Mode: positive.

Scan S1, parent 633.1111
139.0395/151[C7H7O3+] 153.0183/193[C7H5O4+] 165.0180/204[C8H5O4+] 191.0346/169[C10H7O4+] 233.0430/257 249.0373/157 267.0494/254[C12H11O7+] 276.0507/548 277.0360/403 295.0447/452[C13H11O8+]
302.0279/456[C11H10O10+•] 303.0321/126 313.0570/999[C13H13O9+] 314.0594/261
-> Ion C28H25O17+, likely [M+H]+ of C28H24O17; structure open. A better scan would help confirm this. Estimated probability 0.82. RT 1.8 min.
Possible structures for C28H24O17 [M+H]+ (probability): 0.30 O=C(OC1Cc2c(O)cc3c(c2OC1c1cc(O)c(O)c(O)c1)C1(O)C(=O)OC(C(O)CO)C1(O)O3)c1cc(O)c(O)c(O)c1 | 0.03 O=C1OC(C(O)COc2c(O)cc(O)c3c2OC(c2cc(O)c(O)c(O)c2)C(OC(=O)c2cc(O)c(O)c(O)c2)C3)C(O)=C1O | 0.67 other

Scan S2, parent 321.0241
187.0362/94 203.0308/145 213.0139/108 231.0298/714[C12H7O5+] 232.0343/119 241.0088/94 257.0063/140 259.0222/999 260.0264/138 275.0185/117[C13H7O7+]
277.0346/925[C13H9O7+] 278.0373/134 285.0036/138 303.0139/577
-> Best ion formula, uncertain: C14H9O9+. May be an in-source fragment. Estimated probability 0.89. RT 2.5 min.

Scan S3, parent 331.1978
84.0450/328[C4H6NO+] 111.0924/468[C6H11N2+] 112.0762/999[C6H10NO+] 129.1021/890[C6H13N2O+] 130.0501/225[C5H8NO3+] 153.0183/363[C7H5O4+] 157.0981/298[C7H13N2O2+] 158.0813/470[C7H12NO3+] 175.1078/441[C7H15N2O3+] 223.0719/183
240.1351/192[C11H18N3O3+] 268.1286/295[C12H18N3O4+] 313.1870/515[C14H25N4O4+] 314.1718/168[C14H24N3O5+]
-> [M+H]+ of C14H26N4O5; a weak lead is CCNC(=O)CCC(N)C(=O)NC(CCC(=O)NCC)C(=O)O or something close to it. Likely class: Carboxylic acids and derivatives. Estimated probability 0.51. RT 0.5 min.
Possible structures for C14H26N4O5 [M+H]+ (probability): 0.51 CCNC(=O)CCC(N)C(=O)NC(CCC(=O)NCC)C(=O)O | 0.49 other

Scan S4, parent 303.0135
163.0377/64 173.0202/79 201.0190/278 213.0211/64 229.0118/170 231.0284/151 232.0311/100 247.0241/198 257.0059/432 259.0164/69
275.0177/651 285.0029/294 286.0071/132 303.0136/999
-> Ion formula C14H7O8+; adduct and structure open. Another ion of the same compound would help confirm this. RT 2.5 min.

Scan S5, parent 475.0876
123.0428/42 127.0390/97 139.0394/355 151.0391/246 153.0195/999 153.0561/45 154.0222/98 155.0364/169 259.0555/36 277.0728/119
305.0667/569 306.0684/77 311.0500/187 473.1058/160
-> By mass alone: 139.0394 C7H7O3+, 127.0390 C6H7O3+. RT 3.1 min.

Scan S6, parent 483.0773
153.0163/27 231.0312/23 259.0226/151 277.0344/999[C13H9O7+] 278.0375/156 279.0387/27 303.0122/122
-> Best ion formula, uncertain: C20H19O14+. Another ion of the same compound would help confirm this. Estimated probability 0.78. RT 2.5 min.

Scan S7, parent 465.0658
139.0380/41 215.0338/28 231.0283/84[C12H7O5+] 259.0245/270[C13H7O6+] 260.0256/62 275.0173/35 276.0244/25 277.0343/999[C13H9O7+] 278.0374/165 279.0390/26
285.0042/35 302.9670/24 303.0125/583 304.0161/97
-> Ion C20H17O13+, likely [M+H]+ of C20H16O13; structure open. Likely class: Tannins. Estimated probability 0.85. RT 2.5 min.

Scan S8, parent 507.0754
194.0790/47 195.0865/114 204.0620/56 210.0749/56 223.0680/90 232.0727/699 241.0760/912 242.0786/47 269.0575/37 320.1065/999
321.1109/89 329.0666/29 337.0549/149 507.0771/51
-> No confident match or formula. RT 2.3 min.

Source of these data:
Source given for the study: food metagenome
Acquired on: maXis
Preparation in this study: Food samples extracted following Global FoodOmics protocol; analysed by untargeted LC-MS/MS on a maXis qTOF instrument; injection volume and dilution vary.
Material: Silver Needles
Method: dilution 5x
Study: GFOP - subsets - Qemistree
Keywords: food, global foodomics
